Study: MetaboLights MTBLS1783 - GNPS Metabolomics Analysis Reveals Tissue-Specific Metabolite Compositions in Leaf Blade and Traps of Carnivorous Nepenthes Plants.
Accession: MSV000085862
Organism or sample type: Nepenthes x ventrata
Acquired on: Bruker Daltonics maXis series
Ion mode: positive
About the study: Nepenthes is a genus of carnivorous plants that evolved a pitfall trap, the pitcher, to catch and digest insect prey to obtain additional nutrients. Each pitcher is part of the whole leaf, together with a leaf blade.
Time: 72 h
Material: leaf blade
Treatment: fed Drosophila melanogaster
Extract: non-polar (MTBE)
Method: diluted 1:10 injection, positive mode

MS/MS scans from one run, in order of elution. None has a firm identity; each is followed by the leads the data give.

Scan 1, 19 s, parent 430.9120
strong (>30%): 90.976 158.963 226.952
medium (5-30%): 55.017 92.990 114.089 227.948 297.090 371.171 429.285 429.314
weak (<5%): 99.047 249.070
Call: Reads as inorganic or metal-containing ion. (p = 0.80)

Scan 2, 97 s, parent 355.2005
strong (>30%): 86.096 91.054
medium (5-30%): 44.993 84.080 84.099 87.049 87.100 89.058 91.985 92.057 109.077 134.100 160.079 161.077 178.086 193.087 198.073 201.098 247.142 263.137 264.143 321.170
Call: Small ions: 91.054 C7H7+, 86.096 C5H12N+, 84.080 C5H10N+. Commonly read as 91.054 (benzyl or tropylium), 86.096 (leucine or isoleucine immonium), 84.080 (lysine or pipecolate immonium), though other structures fit. No confident formula. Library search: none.

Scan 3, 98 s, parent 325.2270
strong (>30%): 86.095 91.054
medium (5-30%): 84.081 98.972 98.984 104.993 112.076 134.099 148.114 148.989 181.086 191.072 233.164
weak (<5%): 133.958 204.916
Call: [M]+ of C21H29N2O, probably Denatonium, CC[N+](CC)(CC(=O)Nc1c(C)cccc1C)Cc1ccccc1. (p = 0.86).
Structure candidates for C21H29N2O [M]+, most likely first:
- Denatonium, CC[N+](CC)(CC(=O)Nc1c(C)cccc1C)Cc1ccccc1: 86%
- other: 14%
Peaks:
- m/z 84.081 C5H10N+
- m/z 86.095 C5H12N+
- m/z 91.054 C7H7+ benzyl/tropylium
- m/z 112.076 C6H10NO+
- m/z 233.164 C14H21N2O+ (loss of C7H8)

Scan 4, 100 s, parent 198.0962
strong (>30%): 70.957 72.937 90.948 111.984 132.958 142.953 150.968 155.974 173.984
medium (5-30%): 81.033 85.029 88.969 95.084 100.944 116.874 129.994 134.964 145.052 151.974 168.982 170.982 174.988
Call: Reads as inorganic or metal-containing ion. (p = 0.80)

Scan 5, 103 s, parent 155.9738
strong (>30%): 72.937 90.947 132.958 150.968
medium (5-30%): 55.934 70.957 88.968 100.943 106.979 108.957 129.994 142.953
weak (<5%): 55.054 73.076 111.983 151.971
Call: Reads as inorganic or metal-containing ion. (p = 0.80)

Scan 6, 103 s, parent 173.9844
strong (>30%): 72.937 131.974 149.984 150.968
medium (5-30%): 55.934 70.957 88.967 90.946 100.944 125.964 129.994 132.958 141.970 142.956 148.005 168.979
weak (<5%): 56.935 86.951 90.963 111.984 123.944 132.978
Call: Reads as inorganic or metal-containing ion. (p = 0.80)

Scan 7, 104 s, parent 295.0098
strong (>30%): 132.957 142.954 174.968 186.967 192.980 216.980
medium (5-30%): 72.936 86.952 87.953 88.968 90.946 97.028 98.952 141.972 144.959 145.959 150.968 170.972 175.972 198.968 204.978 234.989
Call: Reads as inorganic or metal-containing ion. (p = 0.80)

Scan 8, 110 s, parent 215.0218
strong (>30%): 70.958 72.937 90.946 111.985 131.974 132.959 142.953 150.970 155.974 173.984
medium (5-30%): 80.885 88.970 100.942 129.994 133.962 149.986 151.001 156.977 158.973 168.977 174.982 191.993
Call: Reads as inorganic or metal-containing ion. (p = 0.80)

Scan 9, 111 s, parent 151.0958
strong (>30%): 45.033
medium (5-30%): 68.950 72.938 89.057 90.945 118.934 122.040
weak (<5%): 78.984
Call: [M+H]+ of C6H14O4, probably Triethylene glycol, OCCOCCOCCO. A better scan would help confirm this. (p = 0.71).
Structure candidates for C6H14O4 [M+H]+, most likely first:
- Triethylene glycol, OCCOCCOCCO: 71%
- other: 29%
Peaks:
- m/z 45.033 C2H5O+

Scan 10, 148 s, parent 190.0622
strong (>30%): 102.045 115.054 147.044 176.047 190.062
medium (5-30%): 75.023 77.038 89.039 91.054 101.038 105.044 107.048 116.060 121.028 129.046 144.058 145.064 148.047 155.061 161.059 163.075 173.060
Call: Losses from the precursor: CH2O2 to 144.058. Small ions: 115.054 C9H7+, 101.038 C8H5+, 91.054 C7H7+, 89.039 C7H5+, 77.038 C6H5+. Commonly read as 91.054 (benzyl or tropylium), though other structures fit. Formula candidates: C7H13NO3P+ (84% of fragment height). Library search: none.

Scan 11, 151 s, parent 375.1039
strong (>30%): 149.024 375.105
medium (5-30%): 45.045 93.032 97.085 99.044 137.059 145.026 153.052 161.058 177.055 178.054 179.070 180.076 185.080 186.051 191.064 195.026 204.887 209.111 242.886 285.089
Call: Best ion formula, uncertain: C17H20NaO8+. A better scan would help confirm this. (p = 0.77).
Peaks:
- m/z 93.032 C4H6NaO+
- m/z 99.044 C5H7O2+
- m/z 137.059 C8H9O2+
- m/z 145.026 C7H6NaO2+
- m/z 149.024 C8H5O3+
- m/z 153.052 C6H10NaO3+
- m/z 161.058 C8H10NaO2+
- m/z 177.055 C10H9O3+
- m/z 179.070 C10H11O3+
- m/z 185.080 C9H13O4+
- m/z 195.026 C7H8NaO5+
- m/z 375.105 precursor

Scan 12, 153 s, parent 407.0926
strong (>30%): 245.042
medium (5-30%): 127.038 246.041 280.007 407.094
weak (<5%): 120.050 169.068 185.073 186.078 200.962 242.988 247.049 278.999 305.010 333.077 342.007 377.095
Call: Ion C17H20NaO10+, likely [M+Na]+ of C17H20O10; structure open. A better scan would help confirm this. (p = 0.75).
Structure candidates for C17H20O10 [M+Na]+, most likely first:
- Calycanthoside, COc1cc2ccc(=O)oc2c(OC)c1OC1OC(CO)C(O)C(O)C1O: 12%
- other: 88%
Peaks:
- m/z 127.038 C6H7O3+
- m/z 245.042 C11H10NaO5+
- m/z 407.094 precursor

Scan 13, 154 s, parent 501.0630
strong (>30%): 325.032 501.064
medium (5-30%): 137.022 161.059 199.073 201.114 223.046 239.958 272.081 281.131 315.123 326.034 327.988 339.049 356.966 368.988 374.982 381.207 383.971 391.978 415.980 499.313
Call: Best ion formula, uncertain: C21H18NaO13+. A better scan would help confirm this. (p = 0.83).
Peaks:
- m/z 161.059 C10H9O2+
- m/z 199.073 C11H12NaO2+
- m/z 223.046 C7H11O8+
- m/z 325.032 C15H10NaO7+
- m/z 501.064 precursor

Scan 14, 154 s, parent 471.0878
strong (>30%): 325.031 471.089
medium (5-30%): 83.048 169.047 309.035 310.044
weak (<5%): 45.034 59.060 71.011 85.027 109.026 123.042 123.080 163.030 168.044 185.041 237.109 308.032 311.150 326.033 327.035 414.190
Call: [M+Na]+ of C21H20O11; probably quercitrin, CC1OC(Oc2c(-c3ccc(O)c(O)c3)oc3cc(O)cc(O)c3c2=O)C(O)C(O)C1O or a near isomer. (p = 0.87).
Structure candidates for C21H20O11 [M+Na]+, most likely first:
- quercitrin, CC1OC(Oc2c(-c3ccc(O)c(O)c3)oc3cc(O)cc(O)c3c2=O)C(O)C(O)C1O: 27%
- quercetin 3-O-rhamnofuranoside, CC(O)C1OC(Oc2c(-c3ccc(O)c(O)c3)oc3cc(O)cc(O)c3c2=O)C(O)C1O: 5%
- O=c1cc(-c2ccc(O)c(O)c2)c2c(OOC3OCC(CO)C(O)C3O)cc(O)cc2o1 (in silico): 3%
- other: 65%
Peaks:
- m/z 45.034 C2H5O+
- m/z 83.048 C5H7O+
- m/z 85.027 C4H5O2+
- m/z 109.026 C4H6NaO2+
- m/z 123.042 C5H8NaO2+
- m/z 123.080 C8H11O+
- m/z 169.047 C6H10NaO4+
- m/z 185.041 C6H10NaO5+
- m/z 309.035 C15H10NaO6+
- m/z 310.044 C15H11NaO6+•
- m/z 325.031 C15H10NaO7+
- m/z 471.089 precursor

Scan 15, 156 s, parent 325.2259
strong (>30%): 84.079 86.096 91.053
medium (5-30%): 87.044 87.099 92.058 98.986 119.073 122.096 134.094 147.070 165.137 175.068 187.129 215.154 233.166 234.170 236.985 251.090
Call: Ion formula C21H29N2O+; adduct and structure open. A better scan would help confirm this. (p = 0.98).
Peaks:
- m/z 86.096 C5H12N+
- m/z 91.053 C7H7+
- m/z 122.096 C8H12N+
- m/z 215.154 C14H19N2+

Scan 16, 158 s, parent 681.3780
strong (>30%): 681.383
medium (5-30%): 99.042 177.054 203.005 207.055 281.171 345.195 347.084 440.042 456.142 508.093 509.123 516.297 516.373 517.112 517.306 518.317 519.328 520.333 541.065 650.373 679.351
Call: Best ion formula, uncertain: C34H58NaO12+. A better scan would help confirm this.

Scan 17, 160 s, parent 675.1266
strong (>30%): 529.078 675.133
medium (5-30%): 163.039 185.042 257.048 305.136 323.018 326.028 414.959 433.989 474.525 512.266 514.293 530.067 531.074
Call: Formula candidates: C32H28NaO15+ (81% of fragment height). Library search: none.

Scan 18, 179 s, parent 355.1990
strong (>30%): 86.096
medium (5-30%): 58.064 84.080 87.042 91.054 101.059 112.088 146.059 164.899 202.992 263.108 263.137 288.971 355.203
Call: Best ion formula, uncertain: C21H27N2O3+. (p = 0.62).
Peaks:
- m/z 58.064 C3H8N+
- m/z 84.080 C5H10N+
- m/z 86.096 C5H12N+
- m/z 91.054 C7H7+
- m/z 101.059 C5H9O2+
- m/z 146.059 C9H8NO+
- m/z 263.137 C14H19N2O3+ (loss of C7H8)
- m/z 355.203 precursor

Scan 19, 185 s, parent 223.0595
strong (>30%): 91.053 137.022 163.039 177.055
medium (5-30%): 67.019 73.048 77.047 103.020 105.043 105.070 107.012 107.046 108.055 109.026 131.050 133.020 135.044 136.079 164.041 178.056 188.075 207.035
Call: Ion formula C11H11O5+; adduct and structure open. A better scan would help confirm this. (p = 0.96).
Peaks:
- m/z 67.019 C4H3O+
- m/z 91.053 C7H7+
- m/z 105.070 C8H9+
- m/z 131.050 C9H7O+ (loss of C2H4O4)
- m/z 135.044 C8H7O2+ (loss of C3H4O3)
- m/z 163.039 C9H7O3+ (loss of C2H4O2)
- m/z 177.055 C10H9O3+ (loss of CH2O2)

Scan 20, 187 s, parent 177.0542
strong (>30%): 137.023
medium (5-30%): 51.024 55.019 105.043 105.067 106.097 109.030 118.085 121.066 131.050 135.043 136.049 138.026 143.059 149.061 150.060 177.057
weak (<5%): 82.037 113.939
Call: Ion C10H9O3+, likely [M+H]+ of C10H8O3; structure open. A better scan would help confirm this. (p = 0.85).
Structure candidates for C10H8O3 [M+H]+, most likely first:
- 5-hydroxy-2-methylchromone, Cc1cc(=O)c2c(O)cccc2o1: 14%
- 8-Hydroxy-2-methyl-4H-1-benzopyran-4-one, Cc1cc(=O)c2cccc(O)c2o1: 4%
- 7-Hydroxy-2-methyl-4H-chromen-4-one, Cc1cc(=O)c2ccc(O)cc2o1: 3%
- other: 79%
Peaks:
- m/z 55.019 C3H3O+
- m/z 131.050 C9H7O+ (loss of CH2O2)
- m/z 135.043 C8H7O2+ (loss of C2H2O)
- m/z 137.023 C7H5O3+ (loss of C3H4)

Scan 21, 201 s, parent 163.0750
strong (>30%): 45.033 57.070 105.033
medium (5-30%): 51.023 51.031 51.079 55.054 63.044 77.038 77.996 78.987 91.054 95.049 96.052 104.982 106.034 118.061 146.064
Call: Ion C10H11O2+, likely [M+H]+ of C10H10O2; structure open. (p = 0.83).
Structure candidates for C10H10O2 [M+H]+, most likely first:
- Benzoylacetone, CC(=O)CC(=O)c1ccccc1: 18%
- Allyl benzoate, C=CCOC(=O)c1ccccc1: 14%
- cyclopropyl benzoate, O=C(OC1CC1)c1ccccc1: 4%
- other: 64%
Peaks:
- m/z 45.033 C2H5O+
- m/z 51.023 C4H3+
- m/z 55.054 C4H7+
- m/z 63.044 C2H7O2+
- m/z 77.038 C6H5+ (loss of C4H6O2)
- m/z 91.054 C7H7+ (loss of C3H4O2)
- m/z 95.049 C6H7O+ (loss of C4H4O)
- m/z 105.033 C7H5O+ (loss of C3H6O)

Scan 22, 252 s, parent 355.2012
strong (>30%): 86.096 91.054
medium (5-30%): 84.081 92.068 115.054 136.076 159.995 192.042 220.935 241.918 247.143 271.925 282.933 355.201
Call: Best ion formula, uncertain: C21H27N2O3+. This spectrum alone may not be enough to confirm it. (p = 0.56).
Peaks:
- m/z 84.081 C5H10N+
- m/z 86.096 C5H12N+
- m/z 91.054 C7H7+
- m/z 115.054 C9H7+
- m/z 136.076 C8H10NO+
- m/z 247.143 C14H19N2O2+
- m/z 355.201 precursor
